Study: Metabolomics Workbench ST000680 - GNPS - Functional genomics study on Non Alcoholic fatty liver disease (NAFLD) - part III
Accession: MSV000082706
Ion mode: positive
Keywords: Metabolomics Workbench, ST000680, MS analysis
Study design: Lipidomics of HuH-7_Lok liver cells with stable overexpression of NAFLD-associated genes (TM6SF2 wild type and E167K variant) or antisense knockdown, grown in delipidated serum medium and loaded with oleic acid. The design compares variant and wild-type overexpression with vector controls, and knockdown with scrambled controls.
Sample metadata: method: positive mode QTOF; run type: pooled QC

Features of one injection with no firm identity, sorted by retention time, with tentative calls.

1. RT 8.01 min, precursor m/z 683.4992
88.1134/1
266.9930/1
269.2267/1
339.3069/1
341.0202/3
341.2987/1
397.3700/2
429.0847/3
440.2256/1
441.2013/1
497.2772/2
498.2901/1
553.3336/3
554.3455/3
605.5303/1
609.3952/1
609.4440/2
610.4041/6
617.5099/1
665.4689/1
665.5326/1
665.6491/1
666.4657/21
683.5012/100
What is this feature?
Best ion formula, uncertain: C41H72KO5+. Another ion of the same compound would help confirm this.

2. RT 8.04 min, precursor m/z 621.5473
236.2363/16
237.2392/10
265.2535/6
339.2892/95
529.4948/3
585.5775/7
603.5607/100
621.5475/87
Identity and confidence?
Composition C39H73O5+; not identified further.

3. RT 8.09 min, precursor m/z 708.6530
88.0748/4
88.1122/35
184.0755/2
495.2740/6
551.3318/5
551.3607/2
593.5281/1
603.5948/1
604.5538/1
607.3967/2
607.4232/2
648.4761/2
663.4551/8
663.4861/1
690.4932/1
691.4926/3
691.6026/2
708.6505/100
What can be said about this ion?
By mass alone: 88.1122 C5H14N+, 88.0748 C4H10NO+. Ranked ion formulas (unconfirmed): C44H86NO5+ (score 0.15, explains 36%). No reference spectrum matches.

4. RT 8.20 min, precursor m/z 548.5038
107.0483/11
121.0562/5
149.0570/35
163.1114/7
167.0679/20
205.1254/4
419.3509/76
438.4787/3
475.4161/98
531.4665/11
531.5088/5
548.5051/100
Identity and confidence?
[M+NH4]+ of C35H62O3; probably Irganox 1076, CCCCCCCCCCCCCCCCCCOC(=O)CCc1cc(C(C)(C)C)c(O)c(C(C)(C)C)c1 or a near isomer.
Peak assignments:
- 107.0483 C7H7O+
- 163.1114 C11H15O+
- 419.3509 C27H47O3+
- 475.4161 C31H55O3+
- 548.5051 precursor
Candidates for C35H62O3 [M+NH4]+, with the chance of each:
- Irganox 1076, CCCCCCCCCCCCCCCCCCOC(=O)CCc1cc(C(C)(C)C)c(O)c(C(C)(C)C)c1 (77%)
- octadecyl 3-(2,3-ditert-butyl-4-hydroxyphenyl)propanoate, CCCCCCCCCCCCCCCCCCOC(=O)CCc1ccc(O)c(C(C)(C)C)c1C(C)(C)C (3%)
- other (20%)

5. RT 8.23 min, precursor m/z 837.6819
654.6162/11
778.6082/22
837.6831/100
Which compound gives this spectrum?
[M+Na]+ of SM 42:1;O2, C47H95N2O6P.
Peak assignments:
- 778.6082 C44H86NNaO6P+
- 837.6831 precursor

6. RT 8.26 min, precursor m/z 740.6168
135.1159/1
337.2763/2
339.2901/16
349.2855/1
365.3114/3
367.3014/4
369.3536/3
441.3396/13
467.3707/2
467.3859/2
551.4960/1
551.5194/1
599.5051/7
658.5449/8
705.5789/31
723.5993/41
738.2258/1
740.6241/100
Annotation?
Best ion formula, uncertain: C47H82NO5+. This scan alone may not settle the call.
Peak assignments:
- 339.2901 C21H39O3+
- 367.3014 C26H39O+
- 369.3536 C27H45+
- 467.3707 C28H51O5+
- 467.3859 C32H51O2+
- 599.5051 C39H67O4+
- 658.5449 C41H72NO5+
- 705.5789 C47H77O4+
- 740.6241 precursor

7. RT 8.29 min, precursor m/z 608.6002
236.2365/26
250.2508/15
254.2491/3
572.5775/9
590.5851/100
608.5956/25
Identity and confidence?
A weak lead: Cer 39:1;O2, C39H77NO3, [M+H]+.
Peak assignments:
- 236.2365 C16H30N+
- 572.5775 C39H74NO+
- 590.5851 C39H76NO2+
- 608.5956 precursor

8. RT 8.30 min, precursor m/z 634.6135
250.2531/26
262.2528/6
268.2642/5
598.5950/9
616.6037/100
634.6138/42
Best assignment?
Ion C41H80NO3+, likely [M+H]+ of C41H79NO3; structure open.
Peak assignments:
- 250.2531 C17H32N+
- 262.2528 C18H32N+
- 268.2642 C17H34NO+
- 598.5950 C41H76NO+
- 616.6037 C41H78NO2+
- 634.6138 precursor

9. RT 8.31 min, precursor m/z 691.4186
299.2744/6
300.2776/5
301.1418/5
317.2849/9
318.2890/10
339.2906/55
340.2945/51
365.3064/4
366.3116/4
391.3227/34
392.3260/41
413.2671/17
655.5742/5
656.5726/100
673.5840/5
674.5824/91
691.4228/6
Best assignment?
Best ion formula, uncertain: C40H60NaO8+. This scan alone may not settle the call.
Peak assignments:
- 299.2744 C22H35+
- 317.2849 C22H37O+
- 339.2906 C21H39O3+
- 391.3227 C25H43O3+
- 691.4228 precursor

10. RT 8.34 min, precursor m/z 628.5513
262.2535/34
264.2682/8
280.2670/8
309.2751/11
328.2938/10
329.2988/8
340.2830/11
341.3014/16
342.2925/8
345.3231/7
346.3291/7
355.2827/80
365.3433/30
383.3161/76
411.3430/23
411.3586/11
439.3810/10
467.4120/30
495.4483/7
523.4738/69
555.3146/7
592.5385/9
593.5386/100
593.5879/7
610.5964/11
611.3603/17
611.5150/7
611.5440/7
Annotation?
Composition C37H74NO6+; not identified further. This scan alone may not settle the call.
Peak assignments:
- 262.2535 C18H32N+
- 264.2682 C18H34N+
- 340.2830 C20H38NO3+
- 346.3291 C20H44NO3+
- 355.2827 C21H39O4+
- 365.3433 C24H45O2+
- 383.3161 C23H43O4+
- 439.3810 C27H51O4+
- 467.4120 C29H55O4+
- 523.4738 C33H63O4+

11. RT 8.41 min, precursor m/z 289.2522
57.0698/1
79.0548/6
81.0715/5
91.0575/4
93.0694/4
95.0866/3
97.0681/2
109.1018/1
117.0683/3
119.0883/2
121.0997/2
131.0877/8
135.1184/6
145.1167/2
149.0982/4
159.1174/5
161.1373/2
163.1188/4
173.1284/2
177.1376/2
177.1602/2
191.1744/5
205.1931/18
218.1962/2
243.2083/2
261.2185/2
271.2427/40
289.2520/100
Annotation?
Composition C20H33O+; not identified further. This scan alone may not settle the call.
Peak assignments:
- 79.0548 C6H7+
- 93.0694 C7H9+
- 95.0866 C7H11+
- 159.1174 C12H15+
- 271.2427 C20H31+
- 289.2520 precursor

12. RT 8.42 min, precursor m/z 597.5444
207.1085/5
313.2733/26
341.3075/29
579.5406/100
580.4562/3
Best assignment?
Composition C37H73O5+; not identified further. Another ion of the same compound would help confirm this.

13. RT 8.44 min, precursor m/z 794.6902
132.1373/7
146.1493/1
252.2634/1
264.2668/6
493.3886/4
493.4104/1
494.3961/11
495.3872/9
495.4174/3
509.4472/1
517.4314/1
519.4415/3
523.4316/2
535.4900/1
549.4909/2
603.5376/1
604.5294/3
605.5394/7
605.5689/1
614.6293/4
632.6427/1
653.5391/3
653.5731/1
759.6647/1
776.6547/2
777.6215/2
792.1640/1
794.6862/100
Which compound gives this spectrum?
A weak lead: HexCer 42:1;O2, C48H93NO8, [M+H-H2O]+.
Peak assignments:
- 132.1373 C7H18NO+
- 264.2668 C18H34N+
- 493.3886 C30H53O5+
- 493.4104 C27H57O7+
- 494.3961 C30H54O5+•
- 519.4415 C33H59O4+
- 523.4316 C32H59O5+
- 549.4909 C35H65O4+
- 603.5376 C39H71O4+
- 604.5294 C38H70NO4+
- 605.5394 C38H71NO4+•
- 653.5391 C39H73O7+
- 653.5731 C40H77O6+
- 776.6547 C48H88O7+•
- 794.6862 precursor

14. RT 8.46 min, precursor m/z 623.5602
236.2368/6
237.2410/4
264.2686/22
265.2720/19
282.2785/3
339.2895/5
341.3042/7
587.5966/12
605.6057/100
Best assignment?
Composition C39H75O5+; not identified further. Some main peaks are unassigned, so the spectrum may be mixed.

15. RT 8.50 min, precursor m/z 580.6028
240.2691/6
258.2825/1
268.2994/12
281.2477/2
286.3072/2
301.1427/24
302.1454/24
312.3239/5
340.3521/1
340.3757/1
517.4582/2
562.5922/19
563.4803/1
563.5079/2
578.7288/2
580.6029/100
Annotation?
Ion C38H78NO2+, likely [M+H]+ of C38H77NO2; structure open.

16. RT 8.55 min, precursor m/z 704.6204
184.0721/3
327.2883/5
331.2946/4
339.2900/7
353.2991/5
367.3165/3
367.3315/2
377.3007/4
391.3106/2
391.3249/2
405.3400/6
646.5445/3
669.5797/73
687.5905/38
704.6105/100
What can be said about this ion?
Mass differences fit NH3 to 687.5905, H2O + NH3 to 669.5797. No confident formula. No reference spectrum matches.

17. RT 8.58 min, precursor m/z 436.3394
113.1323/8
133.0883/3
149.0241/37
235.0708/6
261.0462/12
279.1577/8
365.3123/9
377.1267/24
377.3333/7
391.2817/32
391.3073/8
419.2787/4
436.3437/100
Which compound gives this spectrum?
Best ion formula, uncertain: C26H46NO4+.
Peak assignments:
- 113.1323 C8H17+
- 149.0241 C8H5O3+
- 279.1577 C16H23O4+
- 391.2817 C24H39O4+
- 391.3073 C24H41NO3+•
- 436.3437 precursor

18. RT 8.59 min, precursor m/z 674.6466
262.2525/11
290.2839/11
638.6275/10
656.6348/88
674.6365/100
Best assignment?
A weak lead: Cer 44:3;O2, C44H83NO3, [M+H]+.
Peak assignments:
- 262.2525 C18H32N+
- 290.2839 C20H36N+
- 638.6275 C44H80NO+
- 656.6348 C44H82NO2+
- 674.6365 precursor

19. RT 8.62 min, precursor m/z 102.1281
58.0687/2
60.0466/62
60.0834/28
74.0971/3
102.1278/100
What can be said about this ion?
Best ion formula, uncertain: C6H16N+.
